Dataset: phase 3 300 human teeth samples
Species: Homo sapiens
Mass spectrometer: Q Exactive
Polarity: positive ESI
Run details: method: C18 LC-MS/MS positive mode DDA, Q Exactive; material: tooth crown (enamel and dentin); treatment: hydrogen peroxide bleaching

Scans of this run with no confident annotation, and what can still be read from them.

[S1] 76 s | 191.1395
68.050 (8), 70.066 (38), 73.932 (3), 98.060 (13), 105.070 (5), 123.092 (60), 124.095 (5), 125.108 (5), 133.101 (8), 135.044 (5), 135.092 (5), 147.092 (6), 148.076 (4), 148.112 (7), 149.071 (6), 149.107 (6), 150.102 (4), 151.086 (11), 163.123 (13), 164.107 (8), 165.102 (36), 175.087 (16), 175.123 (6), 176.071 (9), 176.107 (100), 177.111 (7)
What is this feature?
Best ion formula, uncertain: C8H19N2O3+. This scan alone may not settle the call. Much of the strong signal is not assigned to this ion.

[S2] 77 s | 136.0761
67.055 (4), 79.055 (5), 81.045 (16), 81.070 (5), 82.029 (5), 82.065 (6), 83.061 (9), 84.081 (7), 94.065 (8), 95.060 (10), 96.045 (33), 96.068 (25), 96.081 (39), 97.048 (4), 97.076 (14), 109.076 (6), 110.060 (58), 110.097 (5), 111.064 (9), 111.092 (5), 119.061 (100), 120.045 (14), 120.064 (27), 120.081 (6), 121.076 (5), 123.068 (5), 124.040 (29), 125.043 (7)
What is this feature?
Best ion formula, uncertain: C8H10NO+. Much of the strong signal is not assigned to this ion.

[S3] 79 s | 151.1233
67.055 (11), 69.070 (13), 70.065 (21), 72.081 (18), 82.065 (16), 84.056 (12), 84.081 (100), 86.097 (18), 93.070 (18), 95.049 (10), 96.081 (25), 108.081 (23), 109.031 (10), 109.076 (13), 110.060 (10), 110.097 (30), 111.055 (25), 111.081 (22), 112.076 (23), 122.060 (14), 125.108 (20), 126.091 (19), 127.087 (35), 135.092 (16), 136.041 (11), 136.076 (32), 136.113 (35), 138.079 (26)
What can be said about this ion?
Best ion formula, uncertain: C9H15N2+.
Peaks:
- 67.055 = C5H7+ (C4H8N2 lost)
- 69.070 = C5H9+ (C4H6N2 lost)
- 70.065 = C4H8N+ (C5H7N lost)
- 72.081 = C4H10N+ (C5H5N lost)
- 82.065 = C5H8N+ (C4H7N lost)
- 84.081 = C5H10N+ (C4H5N lost)
- 86.097 = C5H12N+ (C4H3N lost)
- 93.070 = C7H9+ (C2H6N2 lost)
- 96.081 = C6H10N+ (C3H5N lost)
- 108.081 = C7H10N+ (C2H5N lost)
- 109.076 = C6H9N2+ (C3H6 lost)
- 110.097 = C7H12N+ (C2H3N lost)
- 125.108 = C7H13N2+ (C2H2 lost)
- 135.092 = C8H11N2+ (CH4 lost)

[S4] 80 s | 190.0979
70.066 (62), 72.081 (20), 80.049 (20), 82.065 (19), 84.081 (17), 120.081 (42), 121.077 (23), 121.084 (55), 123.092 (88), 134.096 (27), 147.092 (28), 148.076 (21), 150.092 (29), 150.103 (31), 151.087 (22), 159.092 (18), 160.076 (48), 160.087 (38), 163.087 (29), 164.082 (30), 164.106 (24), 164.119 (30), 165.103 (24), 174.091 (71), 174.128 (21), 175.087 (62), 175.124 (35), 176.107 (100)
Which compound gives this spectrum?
Best ion formula, uncertain: C10H12N3O+. This scan alone may not settle the call.

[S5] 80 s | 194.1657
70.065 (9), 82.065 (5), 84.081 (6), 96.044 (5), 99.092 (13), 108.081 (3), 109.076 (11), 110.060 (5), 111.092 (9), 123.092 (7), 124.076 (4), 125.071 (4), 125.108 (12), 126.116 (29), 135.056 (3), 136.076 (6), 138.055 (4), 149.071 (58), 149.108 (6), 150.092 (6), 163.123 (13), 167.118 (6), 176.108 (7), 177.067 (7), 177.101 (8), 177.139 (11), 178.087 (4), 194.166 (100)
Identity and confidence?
Best ion formula, uncertain: C11H20N3+. This ion alone may not settle the call.
Peaks:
- 70.065 = C4H8N+ (C7H12N2 lost)
- 82.065 = C5H8N+ (C6H12N2 lost)
- 84.081 = C5H10N+ (C6H10N2 lost)
- 99.092 = C5H11N2+ (C6H9N lost)
- 108.081 = C7H10N+ (C4H10N2 lost)
- 109.076 = C6H9N2+ (C5H11N lost)
- 111.092 = C6H11N2+ (C5H9N lost)
- 123.092 = C7H11N2+ (C4H9N lost)
- 125.108 = C7H13N2+ (C4H7N lost)
- 149.108 = C9H13N2+ (C2H7N lost)
- 163.123 = C10H15N2+ (CH5N lost)
- 177.139 = C11H17N2+ (NH3 lost)
- 194.166 = C11H20N3+ precursor

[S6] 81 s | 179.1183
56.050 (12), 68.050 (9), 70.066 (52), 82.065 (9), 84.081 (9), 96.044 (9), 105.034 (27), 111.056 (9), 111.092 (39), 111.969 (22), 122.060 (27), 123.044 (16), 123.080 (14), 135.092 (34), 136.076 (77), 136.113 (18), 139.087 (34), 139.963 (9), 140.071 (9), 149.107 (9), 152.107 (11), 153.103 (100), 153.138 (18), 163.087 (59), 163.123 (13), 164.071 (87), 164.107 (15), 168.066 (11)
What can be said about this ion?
Best ion formula, uncertain: C10H15N2O+.
Peaks:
- 56.050 = C3H6N+ (C7H9NO lost)
- 68.050 = C4H6N+ (C6H9NO lost)
- 70.066 = C4H8N+ (C6H7NO lost)
- 82.065 = C5H8N+ (C5H7NO lost)
- 84.081 = C5H10N+ (C5H5NO lost)
- 96.044 = C5H6NO+ (C5H9N lost)
- 105.034 = C7H5O+ (C3H10N2 lost)
- 111.056 = C5H7N2O+ (C5H8 lost)
- 111.092 = C6H11N2+ (C4H4O lost)
- 122.060 = C7H8NO+ (C3H7N lost)
- 123.080 = C8H11O+ (C2H4N2 lost)
- 135.092 = C8H11N2+ (C2H4O lost)
- 136.076 = C8H10NO+ (C2H5N lost)
- 136.113 = C9H14N+ (HNCO lost)
- 139.087 = C7H11N2O+ (C3H4 lost)
- 149.107 = C9H13N2+ (CH2O lost)
- 152.107 = C9H14NO+ (HCN lost)
- 153.103 = C8H13N2O+ (C2H2 lost)
- 163.087 = C9H11N2O+ (CH4 lost)

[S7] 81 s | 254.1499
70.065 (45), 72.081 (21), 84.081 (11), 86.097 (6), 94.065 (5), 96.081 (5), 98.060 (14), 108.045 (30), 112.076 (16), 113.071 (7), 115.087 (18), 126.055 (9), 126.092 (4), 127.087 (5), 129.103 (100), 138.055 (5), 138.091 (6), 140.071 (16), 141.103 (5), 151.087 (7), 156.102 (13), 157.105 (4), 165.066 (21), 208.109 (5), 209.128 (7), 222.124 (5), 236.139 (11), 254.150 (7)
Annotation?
Best ion formula, uncertain: C12H20N3O3+. This scan alone may not settle the call.
Peaks:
- 70.065 = C4H8N+ (C8H12N2O3 lost)
- 72.081 = C4H10N+ (C8H10N2O3 lost)
- 84.081 = C5H10N+ (C7H10N2O3 lost)
- 86.097 = C5H12N+ (C7H8N2O3 lost)
- 94.065 = C6H8N+ (C6H12N2O3 lost)
- 96.081 = C6H10N+ (C6H10N2O3 lost)
- 98.060 = C5H8NO+ (C7H12N2O2 lost)
- 108.045 = C6H6NO+ (C6H14N2O2 lost)
- 112.076 = C6H10NO+ (C6H10N2O2 lost)
- 113.071 = C5H9N2O+ (C7H11NO2 lost)
- 115.087 = C5H11N2O+ (C7H9NO2 lost)
- 126.055 = C6H8NO2+ (C6H12N2O lost)
- 126.092 = C7H12NO+ (C5H8N2O2 lost)
- 127.087 = C6H11N2O+ (C6H9NO2 lost)
- 129.103 = C6H13N2O+ (C6H7NO2 lost)
- 138.055 = C7H8NO2+ (C5H12N2O lost)
- 138.091 = C8H12NO+ (C4H8N2O2 lost)
- 140.071 = C7H10NO2+ (C5H10N2O lost)
- 141.103 = C7H13N2O+ (C5H7NO2 lost)
- 151.087 = C8H11N2O+ (C4H9NO2 lost)
- 156.102 = C8H14NO2+ (C4H6N2O lost)
- 165.066 = C8H9N2O2+ (C4H11NO lost)
- 208.109 = C10H14N3O2+ (C2H6O lost)
- 209.128 = C11H17N2O2+ (CH3NO lost)
- 222.124 = C11H16N3O2+ (CH4O lost)
- 236.139 = C12H18N3O2+ (H2O lost)
- 254.150 = C12H20N3O3+ precursor

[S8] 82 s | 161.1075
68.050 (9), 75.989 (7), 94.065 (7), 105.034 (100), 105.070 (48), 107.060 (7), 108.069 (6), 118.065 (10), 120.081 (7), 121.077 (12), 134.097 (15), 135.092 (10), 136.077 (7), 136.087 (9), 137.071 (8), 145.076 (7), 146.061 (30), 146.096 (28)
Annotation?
Best ion formula, uncertain: C10H13N2+. Much of the strong signal is not assigned to this ion.

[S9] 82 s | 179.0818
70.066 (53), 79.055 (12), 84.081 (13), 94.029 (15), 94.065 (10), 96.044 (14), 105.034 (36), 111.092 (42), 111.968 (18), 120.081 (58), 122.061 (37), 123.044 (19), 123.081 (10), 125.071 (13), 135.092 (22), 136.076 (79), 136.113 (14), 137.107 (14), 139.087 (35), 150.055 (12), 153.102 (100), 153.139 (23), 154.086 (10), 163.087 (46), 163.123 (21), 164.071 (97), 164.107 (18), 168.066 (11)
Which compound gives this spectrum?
Best ion formula, uncertain: C9H11N2O2+. This scan alone may not settle the call.
Peaks:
- 70.066 = C4H8N+ (C5H3NO2 lost)
- 79.055 = C6H7+ (C3H4N2O2 lost)
- 94.029 = C5H4NO+ (C4H7NO lost)
- 94.065 = C6H8N+ (C3H3NO2 lost)
- 96.044 = C5H6NO+ (C4H5NO lost)
- 105.034 = C7H5O+ (C2H6N2O lost)
- 120.081 = C8H10N+ (CHNO2 lost)
- 122.061 = C7H8NO+ (C2H3NO lost)
- 123.044 = C7H7O2+ (C2H4N2 lost)
- 123.081 = C8H11O+ (CN2O lost)
- 125.071 = C6H9N2O+ (C3H2O lost)
- 135.092 = C8H11N2+ (CO2 lost)
- 136.076 = C8H10NO+ (HNCO lost)
- 150.055 = C8H8NO2+ (CH3N lost)

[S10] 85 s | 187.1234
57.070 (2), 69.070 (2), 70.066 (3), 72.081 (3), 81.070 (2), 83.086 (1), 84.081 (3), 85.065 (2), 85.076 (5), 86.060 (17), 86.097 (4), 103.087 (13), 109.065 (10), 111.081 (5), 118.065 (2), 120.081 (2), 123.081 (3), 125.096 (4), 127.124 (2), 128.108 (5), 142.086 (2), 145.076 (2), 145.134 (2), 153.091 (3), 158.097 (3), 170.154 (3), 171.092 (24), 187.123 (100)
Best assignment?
Best ion formula, uncertain: C12H15N2+. The call may need more than this one scan.

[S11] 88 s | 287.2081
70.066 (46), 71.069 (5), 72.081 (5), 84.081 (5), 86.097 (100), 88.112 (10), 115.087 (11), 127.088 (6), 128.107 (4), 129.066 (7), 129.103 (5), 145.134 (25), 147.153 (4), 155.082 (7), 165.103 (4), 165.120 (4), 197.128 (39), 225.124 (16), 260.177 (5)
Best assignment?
Best ion formula, uncertain: C13H27N4O3+. The call may need more than this one scan.
Peaks:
- 70.066 = C4H8N+
- 72.081 = C4H10N+
- 84.081 = C5H10N+
- 86.097 = C5H12N+
- 88.112 = C5H14N+ (C8H13N3O3 lost)
- 115.087 = C5H11N2O+ (C8H16N2O2 lost)
- 127.088 = C6H11N2O+ (C7H16N2O2 lost)
- 128.107 = C7H14NO+ (C6H13N3O2 lost)
- 129.066 = C5H9N2O2+ (C8H18N2O lost)
- 129.103 = C6H13N2O+ (C7H14N2O2 lost)
- 145.134 = C7H17N2O+ (C6H10N2O2 lost)
- 155.082 = C7H11N2O2+ (C6H16N2O lost)
- 197.128 = C10H17N2O2+ (C3H10N2O lost)

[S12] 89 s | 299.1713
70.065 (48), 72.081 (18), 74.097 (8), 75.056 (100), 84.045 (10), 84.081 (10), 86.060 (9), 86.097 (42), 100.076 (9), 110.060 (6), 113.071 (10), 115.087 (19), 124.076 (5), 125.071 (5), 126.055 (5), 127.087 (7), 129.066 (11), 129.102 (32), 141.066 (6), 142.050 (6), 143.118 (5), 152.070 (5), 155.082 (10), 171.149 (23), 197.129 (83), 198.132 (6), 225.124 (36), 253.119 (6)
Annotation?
C13H23N4O4+; most likely C13H22N4O4 as [M+H]+. No structure assigned.
Peaks:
- 70.065 = C4H8N+
- 72.081 = C4H10N+
- 74.097 = C4H12N+
- 75.056 = C2H7N2O+
- 84.045 = C4H6NO+
- 84.081 = C5H10N+
- 86.060 = C4H8NO+
- 86.097 = C5H12N+
- 100.076 = C5H10NO+ (C8H13N3O3 lost)
- 110.060 = C6H8NO+ (C7H15N3O3 lost)
- 113.071 = C5H9N2O+ (C8H14N2O3 lost)
- 115.087 = C5H11N2O+ (C8H12N2O3 lost)
- 124.076 = C7H10NO+ (C6H13N3O3 lost)
- 125.071 = C6H9N2O+ (C7H14N2O3 lost)
- 126.055 = C6H8NO2+ (C7H15N3O2 lost)
- 127.087 = C6H11N2O+ (C7H12N2O3 lost)
- 129.066 = C5H9N2O2+ (C8H14N2O2 lost)
- 129.102 = C6H13N2O+ (C7H10N2O3 lost)
- 141.066 = C6H9N2O2+ (C7H14N2O2 lost)
- 142.050 = C6H8NO3+ (C7H15N3O lost)
- 143.118 = C7H15N2O+ (C6H8N2O3 lost)
- 152.070 = C8H10NO2+ (C5H13N3O2 lost)
- 155.082 = C7H11N2O2+ (C6H12N2O2 lost)
- 171.149 = C9H19N2O+ (C4H4N2O3 lost)
- 197.129 = C10H17N2O2+ (C3H6N2O2 lost)
- 225.124 = C11H17N2O3+ (C2H6N2O lost)
- 253.119 = C12H17N2O4+ (CH6N2 lost)

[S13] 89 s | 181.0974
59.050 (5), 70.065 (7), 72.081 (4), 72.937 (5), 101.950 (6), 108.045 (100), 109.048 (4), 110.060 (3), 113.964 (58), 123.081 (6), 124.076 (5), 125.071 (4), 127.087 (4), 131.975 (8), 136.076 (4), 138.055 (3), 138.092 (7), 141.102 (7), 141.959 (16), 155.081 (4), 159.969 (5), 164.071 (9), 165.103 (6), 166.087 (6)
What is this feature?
The ion is C9H13N2O2+. This scan alone may not settle the call.
Peaks:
- 59.050 = C3H7O+ (C6H6N2O lost)
- 70.065 = C4H8N+ (C5H5NO2 lost)
- 72.081 = C4H10N+ (C5H3NO2 lost)
- 108.045 = C6H6NO+ (C3H7NO lost)
- 123.081 = C8H11O+ (CH2N2O lost)
- 124.076 = C7H10NO+ (C2H3NO lost)
- 125.071 = C6H9N2O+ (C3H4O lost)
- 127.087 = C6H11N2O+ (C3H2O lost)
- 136.076 = C8H10NO+ (CH3NO lost)
- 138.092 = C8H12NO+ (HNCO lost)
- 155.081 = C7H11N2O2+ (C2H2 lost)
- 164.071 = C9H10NO2+ (NH3 lost)

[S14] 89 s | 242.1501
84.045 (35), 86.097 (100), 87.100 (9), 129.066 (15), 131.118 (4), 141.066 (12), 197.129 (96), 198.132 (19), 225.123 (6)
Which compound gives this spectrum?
Tentatively CC(C)CC1NC(=O)C(CCC(N)=O)NC1=O or a related isomer (C11H19N3O3, [M+H]+). Likely class: Carboxylic acids and derivatives.
Ranked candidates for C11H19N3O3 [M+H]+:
- CC(C)CC1NC(=O)C(CCC(N)=O)NC1=O, p=0.51
- CC(C)CC(NC(=O)C1CCC(=O)N1)C(N)=O, p=0.14
- other, p=0.35
Peaks:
- 84.045 = C4H6NO+ (C7H14N2O2 lost)
- 86.097 = C5H12N+ (C6H8N2O3 lost)
- 129.066 = C5H9N2O2+ (C6H11NO lost)
- 131.118 = C6H15N2O+ (C5H5NO2 lost)
- 141.066 = C6H9N2O2+ (C5H11NO lost)
- 197.129 = C10H17N2O2+ (CH3NO lost)
- 225.123 = C11H17N2O3+ (NH3 lost)

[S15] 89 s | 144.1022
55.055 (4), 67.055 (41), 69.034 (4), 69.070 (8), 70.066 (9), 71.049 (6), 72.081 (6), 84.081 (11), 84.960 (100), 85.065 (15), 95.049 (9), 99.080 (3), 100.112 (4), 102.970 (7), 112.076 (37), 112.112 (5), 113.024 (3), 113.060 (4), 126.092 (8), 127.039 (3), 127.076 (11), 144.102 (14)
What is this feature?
Best ion formula, uncertain: C7H14NO2+.
Peaks:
- 55.055 = C4H7+ (C3H7NO2 lost)
- 67.055 = C5H7+ (C2H7NO2 lost)
- 69.070 = C5H9+ (C2H5NO2 lost)
- 70.066 = C4H8N+ (C3H6O2 lost)
- 71.049 = C4H7O+ (C3H7NO lost)
- 72.081 = C4H10N+ (C3H4O2 lost)
- 84.081 = C5H10N+ (C2H4O2 lost)
- 85.065 = C5H9O+ (C2H5NO lost)
- 95.049 = C6H7O+ (CH7NO lost)
- 100.112 = C6H14N+ (CO2 lost)
- 112.076 = C6H10NO+ (CH4O lost)
- 126.092 = C7H12NO+ (H2O lost)
- 127.076 = C7H11O2+ (NH3 lost)
- 144.102 = C7H14NO2+ precursor

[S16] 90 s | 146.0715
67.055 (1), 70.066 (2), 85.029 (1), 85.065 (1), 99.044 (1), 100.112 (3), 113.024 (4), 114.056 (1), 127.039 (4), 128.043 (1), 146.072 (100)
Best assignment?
Small ions: 85.065 C5H9O+, 67.055 C5H7+.

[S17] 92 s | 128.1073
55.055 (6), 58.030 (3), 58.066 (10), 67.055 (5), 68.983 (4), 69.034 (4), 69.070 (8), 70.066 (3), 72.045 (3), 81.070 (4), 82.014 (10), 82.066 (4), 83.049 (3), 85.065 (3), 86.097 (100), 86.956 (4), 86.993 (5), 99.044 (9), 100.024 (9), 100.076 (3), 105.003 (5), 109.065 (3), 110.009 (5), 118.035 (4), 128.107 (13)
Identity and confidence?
C7H14NO+; most likely C7H13NO as [M+H]+. No structure assigned.
Peaks:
- 55.055 = C4H7+ (C3H7NO lost)
- 58.066 = C3H8N+ (C4H6O lost)
- 67.055 = C5H7+ (C2H7NO lost)
- 69.034 = C4H5O+ (C3H9N lost)
- 69.070 = C5H9+ (C2H5NO lost)
- 86.097 = C5H12N+ (C2H2O lost)
- 128.107 = C7H14NO+ precursor

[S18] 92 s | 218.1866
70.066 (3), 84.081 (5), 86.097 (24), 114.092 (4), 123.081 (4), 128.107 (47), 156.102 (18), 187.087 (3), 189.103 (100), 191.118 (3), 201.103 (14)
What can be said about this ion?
Best ion formula, uncertain: C10H24N3O2+. Much of the strong signal is not assigned to this ion.

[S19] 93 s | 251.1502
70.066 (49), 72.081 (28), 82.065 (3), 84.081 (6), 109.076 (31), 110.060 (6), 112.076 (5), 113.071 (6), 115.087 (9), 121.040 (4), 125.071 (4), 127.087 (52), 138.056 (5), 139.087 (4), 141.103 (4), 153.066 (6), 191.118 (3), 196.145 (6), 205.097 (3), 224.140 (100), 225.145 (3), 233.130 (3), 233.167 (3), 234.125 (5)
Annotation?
C12H19N4O2+; most likely C12H18N4O2 as [M+H]+. No structure assigned.
Peaks:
- 70.066 = C4H8N+ (C8H11N3O2 lost)
- 72.081 = C4H10N+ (C8H9N3O2 lost)
- 84.081 = C5H10N+ (C7H9N3O2 lost)
- 109.076 = C6H9N2+ (C6H10N2O2 lost)
- 110.060 = C6H8NO+ (C6H11N3O lost)
- 112.076 = C6H10NO+ (C6H9N3O lost)
- 113.071 = C5H9N2O+ (C7H10N2O lost)
- 115.087 = C5H11N2O+ (C7H8N2O lost)
- 121.040 = C6H5N2O+ (C6H14N2O lost)
- 127.087 = C6H11N2O+ (C6H8N2O lost)
- 138.056 = C7H8NO2+ (C5H11N3 lost)
- 139.087 = C7H11N2O+ (C5H8N2O lost)
- 153.066 = C7H9N2O2+ (C5H10N2 lost)
- 196.145 = C10H18N3O+ (C2HNO lost)
- 224.140 = C11H18N3O2+ (HCN lost)
- 234.125 = C12H16N3O2+ (NH3 lost)
